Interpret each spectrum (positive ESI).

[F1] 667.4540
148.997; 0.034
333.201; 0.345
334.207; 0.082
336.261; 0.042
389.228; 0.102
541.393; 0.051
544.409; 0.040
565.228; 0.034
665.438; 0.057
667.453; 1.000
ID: Tentative composition C39H64NaO7+. A better scan would help confirm this. Elutes at 10.7 min.
Fragment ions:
- m/z 333.201 C18H30NaO4+
- m/z 667.453 C39H64NaO7+ precursor

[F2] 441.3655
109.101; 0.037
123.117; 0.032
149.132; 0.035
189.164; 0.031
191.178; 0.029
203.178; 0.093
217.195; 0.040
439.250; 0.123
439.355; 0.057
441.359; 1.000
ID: Small ions: 149.132 C11H17+, 123.117 C9H15+, 109.101 C8H13+. Formula: undetermined. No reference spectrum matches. Elutes at 10.6 min.

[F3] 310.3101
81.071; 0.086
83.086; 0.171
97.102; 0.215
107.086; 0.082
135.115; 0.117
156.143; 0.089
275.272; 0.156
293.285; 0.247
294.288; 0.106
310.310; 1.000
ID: The ion is C20H40NO+. A better scan would help confirm this. Elutes at 10.3 min.

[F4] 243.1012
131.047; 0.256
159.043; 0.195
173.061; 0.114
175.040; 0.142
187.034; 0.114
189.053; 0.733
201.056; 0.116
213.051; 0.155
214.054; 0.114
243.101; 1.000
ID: The ion is C15H15O3+. A better scan would help confirm this. Elutes at 10.2 min.

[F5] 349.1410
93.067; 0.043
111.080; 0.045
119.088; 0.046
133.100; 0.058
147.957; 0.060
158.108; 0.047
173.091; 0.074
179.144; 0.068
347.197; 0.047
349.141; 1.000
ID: Tentative composition C20H22NaO4+. A better scan would help confirm this. Elutes at 10.4 min.

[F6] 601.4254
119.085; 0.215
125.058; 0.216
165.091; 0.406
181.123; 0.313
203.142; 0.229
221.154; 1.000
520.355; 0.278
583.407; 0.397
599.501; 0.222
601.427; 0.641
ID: Small ions: 119.085 C9H11+. Formula: undetermined. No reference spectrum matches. Elutes at 10.5 min.

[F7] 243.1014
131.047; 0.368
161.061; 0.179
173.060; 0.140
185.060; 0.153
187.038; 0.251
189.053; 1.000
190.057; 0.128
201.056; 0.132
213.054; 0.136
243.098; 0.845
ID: Losses from the precursor: C4H8 to 187.038. Formula: undetermined. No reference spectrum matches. Elutes at 10.2 min.

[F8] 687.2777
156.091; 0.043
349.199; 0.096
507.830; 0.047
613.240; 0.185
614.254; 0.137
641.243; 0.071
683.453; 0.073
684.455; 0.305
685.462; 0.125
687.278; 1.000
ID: Tentative composition C38H40N4NaO7+. This ion alone may not settle the call. Elutes at 10.3 min.

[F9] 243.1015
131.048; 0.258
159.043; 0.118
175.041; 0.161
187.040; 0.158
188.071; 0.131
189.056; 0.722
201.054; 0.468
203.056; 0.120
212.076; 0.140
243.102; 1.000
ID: Losses from the precursor: C3H6 to 201.054, C4H8 to 187.040. Formula: undetermined. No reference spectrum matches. Elutes at 10.6 min.

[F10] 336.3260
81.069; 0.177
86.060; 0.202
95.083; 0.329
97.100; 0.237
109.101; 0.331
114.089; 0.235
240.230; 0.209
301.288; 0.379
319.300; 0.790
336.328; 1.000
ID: Losses from the precursor: NH3 to 319.300, H2O + NH3 to 301.288. Tentative formulas, best first: C22H42NO+ (score 0.89, explains 60%). Top candidate: [M+H]+ of C22H41NO. If C22H42NO+: peaks explained: 319.300 C22H39O+, 301.288 C22H37+, 240.230 C15H30NO+, 109.101 C8H13+, 97.100 C7H13+, 86.060 C4H8NO+, 81.069 C6H9+. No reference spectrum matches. Elutes at 10.6 min.

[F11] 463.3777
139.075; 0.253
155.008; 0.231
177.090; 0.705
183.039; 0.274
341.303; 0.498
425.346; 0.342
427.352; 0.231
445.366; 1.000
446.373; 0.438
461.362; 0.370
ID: Losses from the precursor: H2O to 445.366. Tentative formulas, best first: C29H51O4+ (score 0.95, explains 52%). If C29H51O4+: peaks explained: 445.366 C29H49O3+, 341.303 C21H41O3+, 177.090 C11H13O2+, 139.075 C8H11O2+. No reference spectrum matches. Elutes at 10.4 min.

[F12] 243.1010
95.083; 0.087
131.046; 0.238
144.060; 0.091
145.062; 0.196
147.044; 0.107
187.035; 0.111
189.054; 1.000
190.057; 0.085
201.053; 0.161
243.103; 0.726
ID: Losses from the precursor: C3H6 to 201.053. Tentative formulas, best first: C15H15O3+ (score 0.77, explains 33%). If C15H15O3+: assigned ions: 201.053 C12H9O3+, 189.054 C11H9O3+, 147.044 C9H7O2+. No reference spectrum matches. Elutes at 10.5 min.

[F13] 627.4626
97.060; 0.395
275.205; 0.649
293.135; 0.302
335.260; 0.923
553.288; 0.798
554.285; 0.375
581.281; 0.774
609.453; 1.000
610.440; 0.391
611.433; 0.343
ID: Tentative composition C39H63O6+. A better scan would help confirm this. Some main peaks are unassigned, so the spectrum may be mixed. Elutes at 10.5 min.

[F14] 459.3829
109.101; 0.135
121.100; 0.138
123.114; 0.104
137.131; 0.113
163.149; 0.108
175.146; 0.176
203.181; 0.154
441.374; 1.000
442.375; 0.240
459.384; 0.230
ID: Likely formula C30H50O3 ([M+H]+, ion C30H51O3+). Elutes at 10.6 min.

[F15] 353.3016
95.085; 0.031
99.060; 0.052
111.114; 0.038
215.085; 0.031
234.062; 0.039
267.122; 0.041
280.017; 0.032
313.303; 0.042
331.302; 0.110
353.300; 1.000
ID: Small ions: 95.085 C7H11+. Formula: undetermined. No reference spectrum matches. Elutes at 10.6 min.

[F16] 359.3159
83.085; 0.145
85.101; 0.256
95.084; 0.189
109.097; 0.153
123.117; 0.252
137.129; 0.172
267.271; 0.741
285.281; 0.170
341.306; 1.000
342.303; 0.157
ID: Likely formula C21H42O4 ([M+H]+, ion C21H43O4+). Elutes at 10.3 min.

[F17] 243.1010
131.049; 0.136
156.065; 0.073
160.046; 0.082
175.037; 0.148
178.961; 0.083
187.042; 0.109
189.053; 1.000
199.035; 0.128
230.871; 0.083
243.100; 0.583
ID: Likely formula C15H14O3 ([M+H]+, ion C15H15O3+). Class: Coumarins and derivatives. Elutes at 10.2 min.
Fragment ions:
- m/z 131.049 C9H7O+ loss of C6H8O2
- m/z 175.037 C10H7O3+ loss of C5H8
- m/z 189.053 C11H9O3+ loss of C4H6
- m/z 243.100 C15H15O3+ precursor
Ranked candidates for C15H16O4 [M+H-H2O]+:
- Auraptenol, C=C(C)C(O)Cc1c(OC)ccc2ccc(=O)oc12, p=0.14
- something else, p=0.86

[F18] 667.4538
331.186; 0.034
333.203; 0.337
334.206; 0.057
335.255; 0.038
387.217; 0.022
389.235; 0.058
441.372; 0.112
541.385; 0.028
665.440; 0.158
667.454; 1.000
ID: Tentative composition C39H64NaO7+. A better scan would help confirm this. Elutes at 10.7 min.
Fragment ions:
- m/z 331.186 C18H28NaO4+
- m/z 387.217 C23H31O5+
- m/z 441.372 C30H49O2+
- m/z 667.454 C39H64NaO7+ precursor

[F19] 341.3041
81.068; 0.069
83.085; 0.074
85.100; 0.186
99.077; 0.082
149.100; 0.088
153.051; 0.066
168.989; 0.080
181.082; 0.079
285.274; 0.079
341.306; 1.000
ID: Small ions: 85.100 C6H13+, 83.085 C6H11+. Formula: undetermined. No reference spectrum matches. Elutes at 10.3 min.

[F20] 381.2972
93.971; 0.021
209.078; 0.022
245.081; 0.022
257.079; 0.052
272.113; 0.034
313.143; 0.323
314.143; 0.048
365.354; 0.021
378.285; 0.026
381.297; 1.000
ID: The ion is C21H42NaO4+. This ion alone may not settle the call. Elutes at 10.3 min.

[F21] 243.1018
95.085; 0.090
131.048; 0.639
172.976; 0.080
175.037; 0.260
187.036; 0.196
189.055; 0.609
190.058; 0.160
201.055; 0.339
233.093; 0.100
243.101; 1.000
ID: The ion is C15H15O3+. Elutes at 10.6 min.

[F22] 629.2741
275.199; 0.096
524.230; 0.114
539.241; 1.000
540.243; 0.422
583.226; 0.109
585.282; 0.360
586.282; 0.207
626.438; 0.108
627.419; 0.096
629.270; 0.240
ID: Tentative composition C36H38N4NaO5+. A better scan would help confirm this. Elutes at 10.2 min.
Fragment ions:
- m/z 275.199 C18H27O2+
- m/z 583.226 C34H32N4NaO4+ loss of C2H6O
- m/z 585.282 C35H38N4NaO3+ loss of CO2
- m/z 629.270 C36H38N4NaO5+ precursor

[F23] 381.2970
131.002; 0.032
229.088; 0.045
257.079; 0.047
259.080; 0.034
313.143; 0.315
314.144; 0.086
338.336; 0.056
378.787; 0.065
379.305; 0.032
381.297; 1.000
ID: The ion is C21H42NaO4+. This ion alone may not settle the call. Elutes at 10.2 min.

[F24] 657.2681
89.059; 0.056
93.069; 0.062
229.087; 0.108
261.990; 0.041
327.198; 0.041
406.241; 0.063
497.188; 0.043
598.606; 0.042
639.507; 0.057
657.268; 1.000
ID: Likely formula C37H38N4O6 ([M+Na]+, ion C37H38N4NaO6+). This ion alone may not settle the call. Elutes at 10.4 min.
Fragment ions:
- m/z 93.069 C7H9+
- m/z 229.087 C17H11N+•
- m/z 657.268 C37H38N4NaO6+ precursor

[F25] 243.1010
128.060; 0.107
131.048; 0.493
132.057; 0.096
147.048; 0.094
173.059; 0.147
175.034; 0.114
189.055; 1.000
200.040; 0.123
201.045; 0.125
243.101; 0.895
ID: Likely formula C15H14O3 ([M+H]+, ion C15H15O3+). Elutes at 10.4 min.

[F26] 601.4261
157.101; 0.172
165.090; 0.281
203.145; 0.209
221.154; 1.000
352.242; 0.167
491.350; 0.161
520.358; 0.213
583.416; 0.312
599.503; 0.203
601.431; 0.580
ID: Losses from the precursor: H2O to 583.416. Small ions: 157.101 C12H13+. Formula: undetermined. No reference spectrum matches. Elutes at 10.5 min.

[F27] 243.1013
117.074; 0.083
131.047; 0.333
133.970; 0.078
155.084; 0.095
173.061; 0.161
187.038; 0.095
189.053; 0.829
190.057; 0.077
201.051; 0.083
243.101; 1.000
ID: Likely formula C15H14O3 ([M+H]+, ion C15H15O3+). Class: Coumarins and derivatives. Elutes at 10.2 min.
Fragment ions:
- m/z 131.047 C9H7O+ loss of C6H8O2
- m/z 155.084 C12H11+ loss of C3H4O3
- m/z 187.038 C11H7O3+ loss of C4H8
- m/z 189.053 C11H9O3+ loss of C4H6
- m/z 243.101 C15H15O3+ precursor
Ranked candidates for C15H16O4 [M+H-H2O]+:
- Auraptenol, C=C(C)C(O)Cc1c(OC)ccc2ccc(=O)oc12, p=0.05
- Micromarin F, COc1ccc2ccc(=O)oc2c1CC=C(C)CO, p=0.05
- something else, p=0.90

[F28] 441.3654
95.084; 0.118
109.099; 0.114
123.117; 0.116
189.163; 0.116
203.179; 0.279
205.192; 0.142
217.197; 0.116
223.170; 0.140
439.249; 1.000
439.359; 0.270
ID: Small ions: 123.117 C9H15+. Formula: undetermined. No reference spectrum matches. Elutes at 10.6 min.

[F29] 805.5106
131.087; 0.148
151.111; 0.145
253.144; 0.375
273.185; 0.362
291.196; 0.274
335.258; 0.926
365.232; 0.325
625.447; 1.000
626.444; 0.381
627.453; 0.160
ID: Losses from the precursor: C6H12O6 to 625.447. Formula: undetermined. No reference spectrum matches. Elutes at 10.1 min.

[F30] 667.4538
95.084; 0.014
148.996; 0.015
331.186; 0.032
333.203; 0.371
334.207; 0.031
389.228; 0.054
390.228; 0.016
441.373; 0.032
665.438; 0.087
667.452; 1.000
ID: Tentative composition C39H64NaO7+. A better scan would help confirm this. Elutes at 10.7 min.
Fragment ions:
- m/z 331.186 C18H28NaO4+
- m/z 441.373 C30H49O2+
- m/z 667.452 C39H64NaO7+ precursor

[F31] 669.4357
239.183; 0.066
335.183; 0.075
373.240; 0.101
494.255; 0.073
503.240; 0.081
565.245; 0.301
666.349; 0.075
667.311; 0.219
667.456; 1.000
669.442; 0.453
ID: Tentative composition C40H61O8+. A better scan would help confirm this. Some main peaks are unassigned, so the spectrum may be mixed. Elutes at 10.6 min.

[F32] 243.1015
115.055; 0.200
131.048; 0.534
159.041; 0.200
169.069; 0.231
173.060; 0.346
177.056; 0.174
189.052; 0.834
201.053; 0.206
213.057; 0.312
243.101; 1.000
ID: The ion is C15H15O3+. Elutes at 10.5 min.

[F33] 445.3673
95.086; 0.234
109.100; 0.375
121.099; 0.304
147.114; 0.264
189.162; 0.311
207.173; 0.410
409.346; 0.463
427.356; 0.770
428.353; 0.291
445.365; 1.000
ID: Likely formula C29H48O3 ([M+H]+, ion C29H49O3+). Elutes at 10.4 min.
Fragment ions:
- m/z 109.100 C8H13+
- m/z 189.162 C14H21+
- m/z 207.173 C14H23O+
- m/z 409.346 C29H45O+ loss of 2 H2O
- m/z 427.356 C29H47O2+ loss of H2O
- m/z 445.365 C29H49O3+ precursor

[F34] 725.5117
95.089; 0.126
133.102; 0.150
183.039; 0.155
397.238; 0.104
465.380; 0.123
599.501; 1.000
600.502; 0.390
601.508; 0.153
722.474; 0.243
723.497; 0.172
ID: Likely formula C41H73O8P ([M+H]+, ion C41H74O8P+). Class: Glycerophospholipids. Elutes at 10.6 min.
Fragment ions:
- m/z 133.102 C10H13+
- m/z 397.238 C25H33O4+
- m/z 599.501 C39H67O4+ loss of C2H7O4P
Ranked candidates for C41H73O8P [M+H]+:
- CCCCCC=CCC=CCCCCCCCC(=O)OCC(COP(=O)(O)OCC)OC(=O)CCCCCCCC=CCC=CCCCCC, p=0.18
- CCCC=CCC=CCCCCCCCC(=O)OCC(COP(=O)(O)OCC)OC(=O)CCCCCCCCCC=CCC=CCCCCC, p=0.15
- CCCCC=CCC=CCCCCCCCC(=O)OCC(COP(=O)(O)OCC)OC(=O)CCCCCCCC=CCC=CCCCCCC, p=0.08
- CCCCCC=CCC=CCC=CCC=CCCCC(=O)OC(COC(=O)CCCCCCCCCCCCCCC)COP(=O)(O)OCC, p=0.05
- CCCCC=CCCCCCCCC(=O)OCC(COP(=O)(O)OCC)OC(=O)CCCCCCCCC=CCC=CCC=CCCCCC, p=0.04
- something else, p=0.50

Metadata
Organism: Citrus sinensis
Mass spectrometer: maXis 4G
Preparation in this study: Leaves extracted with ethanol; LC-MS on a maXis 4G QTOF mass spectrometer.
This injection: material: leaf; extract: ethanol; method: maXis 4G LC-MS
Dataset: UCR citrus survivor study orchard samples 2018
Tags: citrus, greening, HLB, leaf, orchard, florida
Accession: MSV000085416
